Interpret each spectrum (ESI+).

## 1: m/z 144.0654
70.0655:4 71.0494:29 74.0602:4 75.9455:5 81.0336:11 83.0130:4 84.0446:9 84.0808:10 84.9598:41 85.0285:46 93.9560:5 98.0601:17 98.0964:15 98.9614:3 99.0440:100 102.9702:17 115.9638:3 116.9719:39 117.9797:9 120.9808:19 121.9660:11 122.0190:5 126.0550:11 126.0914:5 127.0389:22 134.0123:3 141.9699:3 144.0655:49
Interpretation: Ion formula C6H10NO3+; adduct and structure open. This scan alone may not settle the call. Retention 0.7 min.
Fragment ions: 70.0655 C4H8N+ loss of C2H2O3 | 71.0494 C4H7O+ loss of C2H3NO2 | 74.0602 C3H8NO+ loss of C3H2O2 | 81.0336 C5H5O+ loss of CH5NO2 | 84.0446 C4H6NO+ loss of C2H4O2 | 85.0285 C4H5O2+ loss of C2H5NO | 98.0601 C5H8NO+ loss of CH2O2 | 99.0440 C5H7O2+ loss of CH3NO | 126.0550 C6H8NO2+ loss of H2O | 127.0389 C6H7O3+ loss of NH3 | 144.0655 C6H10NO3+ precursor

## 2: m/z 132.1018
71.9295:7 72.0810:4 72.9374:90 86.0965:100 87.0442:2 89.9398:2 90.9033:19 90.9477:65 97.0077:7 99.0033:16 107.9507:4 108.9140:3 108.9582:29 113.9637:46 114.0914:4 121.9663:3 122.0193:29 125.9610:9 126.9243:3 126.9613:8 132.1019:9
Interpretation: [M+H]+ of C6H13NO2; a weak lead is Leucine, CC(C)CC(N)C(=O)O or something close to it. Some main peaks are unassigned, so the spectrum may be mixed. Retention 0.7 min.

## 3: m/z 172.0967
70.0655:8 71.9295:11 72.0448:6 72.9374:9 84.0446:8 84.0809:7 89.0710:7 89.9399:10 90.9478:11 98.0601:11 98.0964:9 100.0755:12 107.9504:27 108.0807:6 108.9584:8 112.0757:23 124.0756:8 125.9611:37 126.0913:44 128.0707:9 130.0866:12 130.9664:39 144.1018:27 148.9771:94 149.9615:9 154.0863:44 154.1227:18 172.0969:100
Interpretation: Ion formula C8H14NO3+; adduct and structure open. Retention 0.8 min.

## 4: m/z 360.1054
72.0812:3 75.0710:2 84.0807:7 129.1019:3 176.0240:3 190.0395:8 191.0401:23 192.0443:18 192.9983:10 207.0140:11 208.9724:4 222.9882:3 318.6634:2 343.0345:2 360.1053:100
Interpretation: Tentative formulas, best first: C16H19NNaO7+ (77% of fragment height). Top candidate: [M+Na]+ of C16H19NO7. If C16H19NNaO7+: fragment formulas: 84.0807 C5H10N+, 72.0812 C4H10N+. Retention 1.1 min.

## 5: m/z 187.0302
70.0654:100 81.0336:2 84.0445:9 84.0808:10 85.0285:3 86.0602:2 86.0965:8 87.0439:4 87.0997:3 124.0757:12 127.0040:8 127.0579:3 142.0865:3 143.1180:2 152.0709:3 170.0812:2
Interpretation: Small ions: 84.0445 C4H6NO+. Retention 1.1 min.

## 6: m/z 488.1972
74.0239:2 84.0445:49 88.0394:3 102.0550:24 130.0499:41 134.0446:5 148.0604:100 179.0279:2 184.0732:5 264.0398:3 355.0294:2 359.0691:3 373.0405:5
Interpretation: Small ions: 130.0499 C5H8NO3+, 102.0550 C4H8NO2+, 84.0445 C4H6NO+. Commonly read as 84.0445 (glutamate or glutamine fragment), though other structures fit. Retention 1.4 min.

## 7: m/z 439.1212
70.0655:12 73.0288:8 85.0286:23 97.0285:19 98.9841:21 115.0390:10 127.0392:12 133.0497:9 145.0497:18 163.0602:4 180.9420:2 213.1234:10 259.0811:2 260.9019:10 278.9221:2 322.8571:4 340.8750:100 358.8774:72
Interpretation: Small ions: 145.0497 C6H9O4+, 133.0497 C5H9O4+, 127.0392 C6H7O3+, 115.0390 C5H7O3+, 97.0285 C5H5O2+, 85.0286 C4H5O2+, 73.0288 C3H5O2+, 70.0655 C4H8N+. Retention 4.1 min.

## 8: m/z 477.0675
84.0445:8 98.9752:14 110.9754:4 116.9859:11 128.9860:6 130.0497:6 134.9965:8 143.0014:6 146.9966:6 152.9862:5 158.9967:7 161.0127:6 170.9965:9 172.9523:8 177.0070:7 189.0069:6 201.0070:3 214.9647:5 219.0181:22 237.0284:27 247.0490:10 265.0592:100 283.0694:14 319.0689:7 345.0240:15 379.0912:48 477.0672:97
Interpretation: Neutral losses: H3PO4 to 379.0912. Small ions: 130.0497 C5H8NO3+, 84.0445 C4H6NO+. Retention 4.2 min.

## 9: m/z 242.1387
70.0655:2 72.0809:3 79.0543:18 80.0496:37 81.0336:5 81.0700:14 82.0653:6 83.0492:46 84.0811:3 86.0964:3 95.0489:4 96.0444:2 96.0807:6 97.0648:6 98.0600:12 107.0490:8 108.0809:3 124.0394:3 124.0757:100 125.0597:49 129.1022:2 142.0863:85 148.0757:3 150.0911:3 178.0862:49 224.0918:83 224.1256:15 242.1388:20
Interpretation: C12H20NO4+; most likely C12H19NO4 as [M+H]+. No structure assigned. Retention 7.4 min.
Fragment ions: 79.0543 C6H7+ loss of C6H13NO4 | 80.0496 C5H6N+ loss of C7H14O4 | 81.0336 C5H5O+ loss of C7H15NO3 | 81.0700 C6H9+ loss of C6H11NO4 | 82.0653 C5H8N+ loss of C7H12O4 | 83.0492 C5H7O+ loss of C7H13NO3 | 96.0807 C6H10N+ loss of C6H10O4 | 97.0648 C6H9O+ loss of C6H11NO3 | 98.0600 C5H8NO+ loss of C7H12O3 | 107.0490 C7H7O+ loss of C5H13NO3 | 124.0757 C7H10NO+ loss of C5H10O3 | 125.0597 C7H9O2+ loss of C5H11NO2 | 142.0863 C7H12NO2+ loss of C5H8O2 | 178.0862 C10H12NO2+ loss of C2H8O2 | 242.1388 C12H20NO4+ precursor

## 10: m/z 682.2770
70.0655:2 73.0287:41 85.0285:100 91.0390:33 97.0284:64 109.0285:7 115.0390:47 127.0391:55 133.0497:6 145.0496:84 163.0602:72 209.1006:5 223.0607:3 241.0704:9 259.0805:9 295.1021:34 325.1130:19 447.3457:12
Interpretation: Small ions: 133.0497 C5H9O4+, 127.0391 C6H7O3+, 115.0390 C5H7O3+, 109.0285 C6H5O2+, 97.0284 C5H5O2+, 91.0390 C3H7O3+, 85.0285 C4H5O2+, 73.0287 C3H5O2+. Retention 7.4 min.

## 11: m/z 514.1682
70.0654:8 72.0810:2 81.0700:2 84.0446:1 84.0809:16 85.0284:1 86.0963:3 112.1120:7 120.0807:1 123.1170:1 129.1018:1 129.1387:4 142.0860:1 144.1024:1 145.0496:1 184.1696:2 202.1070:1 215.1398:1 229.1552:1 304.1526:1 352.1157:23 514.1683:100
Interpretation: C24H29NNaO10+; most likely C24H29NO10 as [M+Na]+. No structure assigned. This ion alone may not settle the call. Retention 8.1 min.
Fragment ions: 70.0654 C4H8N+ | 72.0810 C4H10N+ | 81.0700 C6H9+ | 84.0809 C5H10N+ | 86.0963 C5H12N+ | 112.1120 C7H14N+ | 184.1696 C11H22NO+ | 304.1526 C15H23NNaO4+ | 352.1157 C18H19NNaO5+ loss of C6H10O5 | 514.1683 C24H29NNaO10+ precursor

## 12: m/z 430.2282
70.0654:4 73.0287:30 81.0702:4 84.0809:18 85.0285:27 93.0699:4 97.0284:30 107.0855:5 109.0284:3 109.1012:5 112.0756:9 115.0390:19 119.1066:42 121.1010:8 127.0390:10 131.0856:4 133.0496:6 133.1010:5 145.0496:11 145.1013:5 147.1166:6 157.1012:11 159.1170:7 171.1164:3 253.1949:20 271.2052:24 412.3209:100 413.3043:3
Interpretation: C17H36NO11+; most likely C17H32O11 as [M+NH4]+. No structure assigned. Retention 8.2 min.
Fragment ions: 73.0287 C3H5O2+ | 85.0285 C4H5O2+ | 97.0284 C5H5O2+ | 107.0855 C8H11+ | 109.1012 C8H13+ | 115.0390 C5H7O3+ | 119.1066 C6H15O2+ | 121.1010 C9H13+ | 127.0390 C6H7O3+ | 131.0856 C10H11+ | 133.0496 C5H9O4+ | 133.1010 C10H13+ | 145.0496 C6H9O4+ | 145.1013 C11H13+ | 147.1166 C11H15+ | 157.1012 C12H13+ | 159.1170 C12H15+

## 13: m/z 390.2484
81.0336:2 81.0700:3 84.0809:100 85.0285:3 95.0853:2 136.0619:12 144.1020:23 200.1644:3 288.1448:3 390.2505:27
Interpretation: Tentative formulas, best first: C19H36NO7+ (86% of fragment height). Small ions: 144.1020 C7H14NO2+, 84.0809 C5H10N+. Commonly read as 84.0809 (lysine or pipecolate immonium), though other structures fit. Retention 8.3 min.

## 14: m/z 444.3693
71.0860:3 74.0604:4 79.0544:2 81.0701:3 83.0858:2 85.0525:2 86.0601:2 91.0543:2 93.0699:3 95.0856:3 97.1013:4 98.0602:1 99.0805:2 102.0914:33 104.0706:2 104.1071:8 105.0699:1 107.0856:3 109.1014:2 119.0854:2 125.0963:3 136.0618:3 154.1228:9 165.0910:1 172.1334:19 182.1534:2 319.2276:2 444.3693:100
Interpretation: Tentative formulas, best first: C25H50NO5+ (96% of fragment height). If C25H50NO5+: assigned ions: 182.1534 C11H20NO+, 172.1334 C9H18NO2+, 154.1228 C9H16NO+, 125.0963 C8H13O+, 119.0854 C9H11+, 109.1014 C8H13+, 107.0856 C8H11+, 99.0805 C6H11O+, 97.1013 C7H13+, 95.0856 C7H11+, 93.0699 C7H9+, 91.0543 C7H7+, 83.0858 C6H11+, 81.0701 C6H9+, 79.0544 C6H7+, 71.0860 C5H11+. Retention 9.3 min.

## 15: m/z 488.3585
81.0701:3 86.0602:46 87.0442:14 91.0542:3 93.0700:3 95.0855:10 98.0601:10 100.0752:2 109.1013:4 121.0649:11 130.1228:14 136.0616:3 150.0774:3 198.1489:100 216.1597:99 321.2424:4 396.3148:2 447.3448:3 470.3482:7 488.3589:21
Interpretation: Best ion formula, uncertain: C26H50NO7+. Retention 9.6 min.
Fragment ions: 86.0602 C4H8NO+ | 87.0442 C4H7O2+ | 95.0855 C7H11+ | 98.0601 C5H8NO+ | 109.1013 C8H13+ | 121.0649 C8H9O+ | 130.1228 C7H16NO+ | 198.1489 C11H20NO2+ | 216.1597 C11H22NO3+ | 470.3482 C26H48NO6+ loss of H2O | 488.3589 C26H50NO7+ precursor

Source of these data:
Species: Solanum lycopersicum
Instrument: Q Exactive
Study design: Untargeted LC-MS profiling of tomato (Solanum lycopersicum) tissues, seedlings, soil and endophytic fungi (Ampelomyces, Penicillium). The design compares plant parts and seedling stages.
Extract: methanol-water (1:1)
Method: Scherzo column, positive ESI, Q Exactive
Material: Seedling
Time: 48h
Project: Tomato Endophyte Positive Mode
Accession: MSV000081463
